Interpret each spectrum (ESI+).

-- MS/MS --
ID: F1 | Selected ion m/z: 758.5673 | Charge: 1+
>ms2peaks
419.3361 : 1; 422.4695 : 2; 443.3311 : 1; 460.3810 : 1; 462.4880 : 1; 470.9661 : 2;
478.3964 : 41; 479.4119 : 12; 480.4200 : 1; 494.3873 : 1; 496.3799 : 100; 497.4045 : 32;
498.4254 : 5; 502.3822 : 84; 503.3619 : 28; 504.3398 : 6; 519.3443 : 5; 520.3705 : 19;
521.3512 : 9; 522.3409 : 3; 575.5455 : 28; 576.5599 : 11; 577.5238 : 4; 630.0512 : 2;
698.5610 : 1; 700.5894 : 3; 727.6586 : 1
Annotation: Tentatively the lipid PC 34:2 (C42H80NO8P, [M+H]+). A better scan would help confirm this. RT = 790 s.
Peaks:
  575.5455 C38H71O3+
  519.3443 C27H52O7P+
  504.3398 C26H51NO6P+
  479.4119 C30H55O4+

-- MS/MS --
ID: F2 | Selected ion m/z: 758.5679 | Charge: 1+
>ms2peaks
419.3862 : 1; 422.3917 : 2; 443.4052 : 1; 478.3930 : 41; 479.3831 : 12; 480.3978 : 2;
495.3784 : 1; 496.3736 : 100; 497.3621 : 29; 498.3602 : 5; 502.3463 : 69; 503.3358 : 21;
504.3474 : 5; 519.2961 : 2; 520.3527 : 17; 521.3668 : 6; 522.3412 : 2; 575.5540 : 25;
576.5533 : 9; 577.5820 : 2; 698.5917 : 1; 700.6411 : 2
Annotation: Tentative composition C42H81NO8P+. A better scan would help confirm this. RT = 785 s.
Peaks:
  575.5540 C35H76O3P+
  504.3474 C26H51NO6P+
  502.3463 C23H53NO8P+
  498.3602 C24H53NO7P+
  497.3621 C25H54O7P+
  496.3736 C25H55NO6P+
  479.3831 C26H56O5P+

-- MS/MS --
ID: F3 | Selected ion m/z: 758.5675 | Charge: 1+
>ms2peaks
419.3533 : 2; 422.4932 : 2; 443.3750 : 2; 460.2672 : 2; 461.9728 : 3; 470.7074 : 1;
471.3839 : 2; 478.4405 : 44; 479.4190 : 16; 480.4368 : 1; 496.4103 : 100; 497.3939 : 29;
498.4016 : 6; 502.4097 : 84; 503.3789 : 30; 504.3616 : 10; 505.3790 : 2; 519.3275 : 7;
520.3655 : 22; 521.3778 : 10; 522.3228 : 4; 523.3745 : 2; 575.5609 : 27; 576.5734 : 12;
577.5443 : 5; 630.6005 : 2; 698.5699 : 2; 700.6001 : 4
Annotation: Probably PC 34:2, C42H80NO8P, as [M+H]+. A better scan would help confirm this. RT = 793 s.
Peaks:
  576.5734 C38H74NO2+
  497.3939 C26H58O6P+
  496.4103 C26H59NO5P+
  479.4190 C27H60O4P+
  478.4405 C27H61NO3P+

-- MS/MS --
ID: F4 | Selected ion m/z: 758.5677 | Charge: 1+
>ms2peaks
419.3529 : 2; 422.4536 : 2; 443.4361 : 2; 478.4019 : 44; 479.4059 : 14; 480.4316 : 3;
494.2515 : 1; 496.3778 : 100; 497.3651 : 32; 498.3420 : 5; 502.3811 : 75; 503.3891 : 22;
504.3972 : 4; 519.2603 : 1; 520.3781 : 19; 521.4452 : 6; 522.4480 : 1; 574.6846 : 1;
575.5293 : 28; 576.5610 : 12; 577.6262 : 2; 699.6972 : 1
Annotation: Tentatively the lipid PC 34:2 (C42H80NO8P, [M+H]+). A better scan would help confirm this. RT = 783 s.
Peaks:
  520.3781 C27H55NO6P+
  503.3891 C28H56O5P+
  496.3778 C25H55NO6P+
  478.4019 C26H57NO4P+

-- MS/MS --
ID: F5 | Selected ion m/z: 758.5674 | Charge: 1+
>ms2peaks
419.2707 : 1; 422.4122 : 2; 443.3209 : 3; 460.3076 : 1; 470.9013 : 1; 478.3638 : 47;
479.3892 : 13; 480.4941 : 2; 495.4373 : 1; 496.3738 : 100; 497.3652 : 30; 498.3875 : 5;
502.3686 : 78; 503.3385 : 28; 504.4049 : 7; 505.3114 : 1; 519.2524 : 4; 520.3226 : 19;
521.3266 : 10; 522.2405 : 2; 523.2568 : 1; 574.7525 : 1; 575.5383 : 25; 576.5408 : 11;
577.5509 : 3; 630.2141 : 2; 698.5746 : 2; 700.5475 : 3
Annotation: Tentatively the lipid PC 34:2 (C42H80NO8P, [M+H]+). A better scan would help confirm this. RT = 789 s.
Peaks:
  575.5383 C38H71O3+
  504.4049 C31H54NO4+
  502.3686 C27H53NO5P+
  498.3875 C25H57NO6P+
  496.3738 C25H55NO6P+
  478.3638 C25H53NO5P+

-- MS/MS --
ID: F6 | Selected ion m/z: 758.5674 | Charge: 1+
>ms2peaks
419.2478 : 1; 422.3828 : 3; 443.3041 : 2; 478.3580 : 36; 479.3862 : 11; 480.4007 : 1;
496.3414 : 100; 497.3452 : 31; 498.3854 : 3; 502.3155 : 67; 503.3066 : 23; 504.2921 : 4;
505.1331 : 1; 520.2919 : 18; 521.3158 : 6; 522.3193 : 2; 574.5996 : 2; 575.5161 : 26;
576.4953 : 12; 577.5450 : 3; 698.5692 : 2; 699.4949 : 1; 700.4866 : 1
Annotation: Tentative composition C42H81NO8P+. A better scan would help confirm this. RT = 779 s.
Peaks:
  496.3414 C24H51NO7P+
  479.3862 C26H56O5P+

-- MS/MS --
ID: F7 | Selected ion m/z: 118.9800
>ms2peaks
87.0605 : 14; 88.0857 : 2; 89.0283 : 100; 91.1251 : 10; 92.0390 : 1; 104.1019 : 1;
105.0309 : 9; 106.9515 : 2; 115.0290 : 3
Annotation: Likely inorganic or metal-containing ion. A better scan would help confirm this. RT = 779 s

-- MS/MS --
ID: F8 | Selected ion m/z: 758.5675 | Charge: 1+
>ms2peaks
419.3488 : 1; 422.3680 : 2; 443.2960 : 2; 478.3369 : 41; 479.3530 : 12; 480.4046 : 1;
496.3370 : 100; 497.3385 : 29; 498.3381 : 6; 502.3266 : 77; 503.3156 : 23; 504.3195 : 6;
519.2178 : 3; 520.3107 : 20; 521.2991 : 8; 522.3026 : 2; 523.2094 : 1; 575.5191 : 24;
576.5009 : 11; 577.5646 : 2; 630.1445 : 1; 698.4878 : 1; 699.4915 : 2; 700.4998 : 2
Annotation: Tentative composition C42H81NO8P+. A better scan would help confirm this. RT = 787 s.
Peaks:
  576.5009 C36H66NO4+
  503.3156 C26H48O7P+
  502.3266 C26H49NO6P+
  496.3370 C24H51NO7P+

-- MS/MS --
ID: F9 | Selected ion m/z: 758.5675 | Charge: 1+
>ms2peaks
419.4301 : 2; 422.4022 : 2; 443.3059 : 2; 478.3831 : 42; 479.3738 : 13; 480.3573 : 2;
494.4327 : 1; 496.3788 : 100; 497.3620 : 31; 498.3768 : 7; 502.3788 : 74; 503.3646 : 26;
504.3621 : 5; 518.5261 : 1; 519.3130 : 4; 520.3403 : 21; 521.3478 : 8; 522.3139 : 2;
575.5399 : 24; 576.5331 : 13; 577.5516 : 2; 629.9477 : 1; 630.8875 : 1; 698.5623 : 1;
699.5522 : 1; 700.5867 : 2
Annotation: Tentatively the lipid PC 34:2 (C42H80NO8P, [M+H]+). A better scan would help confirm this. RT = 788 s.
Peaks:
  576.5331 C37H70NO3+
  575.5399 C38H71O3+
  520.3403 C26H51NO7P+
  497.3620 C25H54O7P+
  496.3788 C25H55NO6P+
  479.3738 C29H51O5+

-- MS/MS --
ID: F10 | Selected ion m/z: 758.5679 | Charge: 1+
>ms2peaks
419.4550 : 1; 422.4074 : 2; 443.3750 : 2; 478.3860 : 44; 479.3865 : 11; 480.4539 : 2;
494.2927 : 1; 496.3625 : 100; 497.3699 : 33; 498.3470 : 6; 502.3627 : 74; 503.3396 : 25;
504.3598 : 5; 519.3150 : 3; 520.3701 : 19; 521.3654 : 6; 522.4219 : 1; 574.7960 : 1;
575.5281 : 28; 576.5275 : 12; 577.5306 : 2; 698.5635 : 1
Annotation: The ion is C42H81NO8P+. A better scan would help confirm this. RT = 786 s

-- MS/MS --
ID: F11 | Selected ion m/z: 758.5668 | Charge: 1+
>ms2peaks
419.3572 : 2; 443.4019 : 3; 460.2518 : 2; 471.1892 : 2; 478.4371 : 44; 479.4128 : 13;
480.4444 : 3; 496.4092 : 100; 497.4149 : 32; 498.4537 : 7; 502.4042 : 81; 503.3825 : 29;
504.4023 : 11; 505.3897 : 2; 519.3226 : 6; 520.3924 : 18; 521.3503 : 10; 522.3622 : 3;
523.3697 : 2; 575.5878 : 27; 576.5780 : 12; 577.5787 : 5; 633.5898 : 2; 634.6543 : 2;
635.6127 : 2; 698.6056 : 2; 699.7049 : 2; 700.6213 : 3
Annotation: Tentative composition C42H81NO8P+. A better scan would help confirm this. RT = 796 s.
Peaks:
  504.4023 C31H54NO4+
  502.4042 C28H57NO4P+
  498.4537 C30H60NO4+
  496.4092 C26H59NO5P+
  479.4128 C30H55O4+
  478.4371 C27H61NO3P+

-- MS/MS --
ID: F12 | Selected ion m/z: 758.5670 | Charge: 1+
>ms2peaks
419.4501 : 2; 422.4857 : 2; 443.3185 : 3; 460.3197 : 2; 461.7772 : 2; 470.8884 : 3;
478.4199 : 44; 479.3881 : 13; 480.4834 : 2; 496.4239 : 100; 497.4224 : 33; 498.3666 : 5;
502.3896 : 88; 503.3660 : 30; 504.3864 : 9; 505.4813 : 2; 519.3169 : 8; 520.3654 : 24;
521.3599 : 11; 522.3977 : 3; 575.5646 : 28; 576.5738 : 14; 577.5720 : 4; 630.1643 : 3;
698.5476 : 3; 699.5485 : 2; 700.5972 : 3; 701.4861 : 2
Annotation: Tentative composition C42H81NO8P+. A better scan would help confirm this. RT = 794 s.
Peaks:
  576.5738 C38H74NO2+
  521.3599 C27H54O7P+
  497.4224 C30H57O5+
  479.3881 C26H56O5P+

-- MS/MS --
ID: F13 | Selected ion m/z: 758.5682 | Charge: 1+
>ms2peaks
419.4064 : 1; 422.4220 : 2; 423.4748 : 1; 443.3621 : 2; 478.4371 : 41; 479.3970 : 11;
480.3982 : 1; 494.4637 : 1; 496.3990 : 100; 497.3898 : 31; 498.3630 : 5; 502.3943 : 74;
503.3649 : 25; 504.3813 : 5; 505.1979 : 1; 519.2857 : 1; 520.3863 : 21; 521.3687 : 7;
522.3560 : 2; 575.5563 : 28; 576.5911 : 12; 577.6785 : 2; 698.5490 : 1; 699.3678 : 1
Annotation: Probably PC 34:2, C42H80NO8P, as [M+H]+. A better scan would help confirm this. RT = 784 s.
Peaks:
  575.5563 C35H76O3P+
  504.3813 C27H55NO5P+
  496.3990 C29H54NO5+
  478.4371 C27H61NO3P+

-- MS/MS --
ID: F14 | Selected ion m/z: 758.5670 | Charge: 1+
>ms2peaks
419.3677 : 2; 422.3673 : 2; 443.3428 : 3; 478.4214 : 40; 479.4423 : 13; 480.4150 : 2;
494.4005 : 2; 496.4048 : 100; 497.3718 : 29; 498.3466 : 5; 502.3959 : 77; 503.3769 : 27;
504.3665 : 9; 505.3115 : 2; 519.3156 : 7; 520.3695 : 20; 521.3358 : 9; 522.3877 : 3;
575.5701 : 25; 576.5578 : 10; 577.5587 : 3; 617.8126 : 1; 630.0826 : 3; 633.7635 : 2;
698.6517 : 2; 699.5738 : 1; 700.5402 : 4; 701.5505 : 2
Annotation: Tentative composition C42H81NO8P+. A better scan would help confirm this. RT = 794 s

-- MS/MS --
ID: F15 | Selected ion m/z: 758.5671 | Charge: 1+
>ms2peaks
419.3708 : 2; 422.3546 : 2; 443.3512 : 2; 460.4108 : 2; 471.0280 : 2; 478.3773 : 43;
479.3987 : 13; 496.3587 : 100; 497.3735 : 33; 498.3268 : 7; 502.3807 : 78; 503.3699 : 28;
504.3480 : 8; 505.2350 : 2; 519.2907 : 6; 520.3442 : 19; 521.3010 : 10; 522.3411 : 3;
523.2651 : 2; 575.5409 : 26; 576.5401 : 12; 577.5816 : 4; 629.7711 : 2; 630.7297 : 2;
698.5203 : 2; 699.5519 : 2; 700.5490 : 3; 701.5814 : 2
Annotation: Tentative composition C42H81NO8P+. A better scan would help confirm this. RT = 795 s.
Peaks:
  575.5409 C38H71O3+
  520.3442 C26H51NO7P+
  504.3480 C26H51NO6P+
  497.3735 C29H54O4P+

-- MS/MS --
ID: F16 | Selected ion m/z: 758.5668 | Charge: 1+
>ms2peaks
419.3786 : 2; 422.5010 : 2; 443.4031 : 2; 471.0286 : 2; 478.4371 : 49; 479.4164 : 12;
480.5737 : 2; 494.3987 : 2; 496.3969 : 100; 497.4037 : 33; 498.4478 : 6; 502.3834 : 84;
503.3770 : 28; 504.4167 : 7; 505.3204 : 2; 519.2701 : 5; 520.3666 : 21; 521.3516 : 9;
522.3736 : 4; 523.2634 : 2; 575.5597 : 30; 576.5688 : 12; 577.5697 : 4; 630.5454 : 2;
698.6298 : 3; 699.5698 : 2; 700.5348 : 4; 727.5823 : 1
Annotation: Tentative composition C42H81NO8P+. A better scan would help confirm this. RT = 792 s.
Peaks:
  504.4167 C28H59NO4P+
  496.3969 C29H54NO5+
  478.4371 C27H61NO3P+

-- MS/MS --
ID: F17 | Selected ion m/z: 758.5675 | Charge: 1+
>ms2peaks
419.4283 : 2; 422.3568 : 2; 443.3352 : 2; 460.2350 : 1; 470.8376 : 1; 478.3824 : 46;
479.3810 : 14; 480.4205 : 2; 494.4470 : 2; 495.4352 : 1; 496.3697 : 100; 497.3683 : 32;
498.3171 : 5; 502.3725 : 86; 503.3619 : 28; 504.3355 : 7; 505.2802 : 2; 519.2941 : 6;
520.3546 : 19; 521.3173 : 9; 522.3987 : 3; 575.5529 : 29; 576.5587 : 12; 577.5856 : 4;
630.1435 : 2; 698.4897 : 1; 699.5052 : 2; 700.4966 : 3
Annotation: Tentatively the lipid PC 34:2 (C42H80NO8P, [M+H]+). A better scan would help confirm this. RT = 791 s.
Peaks:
  575.5529 C35H76O3P+
  498.3171 C23H49NO8P+

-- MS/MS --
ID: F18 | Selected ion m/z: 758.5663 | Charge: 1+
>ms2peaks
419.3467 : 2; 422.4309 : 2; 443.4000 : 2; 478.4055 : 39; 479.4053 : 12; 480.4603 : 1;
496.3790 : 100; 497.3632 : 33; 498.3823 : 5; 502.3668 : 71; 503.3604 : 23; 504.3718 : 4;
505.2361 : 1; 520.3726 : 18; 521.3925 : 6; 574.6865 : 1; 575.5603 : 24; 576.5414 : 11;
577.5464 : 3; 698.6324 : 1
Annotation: Tentatively the lipid PC 34:2 (C42H80NO8P, [M+H]+). A better scan would help confirm this. RT = 779 s.
Peaks:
  520.3726 C27H55NO6P+
  502.3668 C27H53NO5P+
  496.3790 C25H55NO6P+

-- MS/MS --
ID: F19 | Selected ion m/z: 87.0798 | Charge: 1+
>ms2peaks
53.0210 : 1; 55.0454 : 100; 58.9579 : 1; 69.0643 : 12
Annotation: The ion is C5H11O+. A better scan would help confirm this. Some main peaks are unassigned, so the spectrum may be mixed. RT = 797 s

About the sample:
Sample origin: Homo sapiens
Mass spectrometer: LTQ Orbitrap Velos (Thermo Scientific)
Material: maternal plasma
Data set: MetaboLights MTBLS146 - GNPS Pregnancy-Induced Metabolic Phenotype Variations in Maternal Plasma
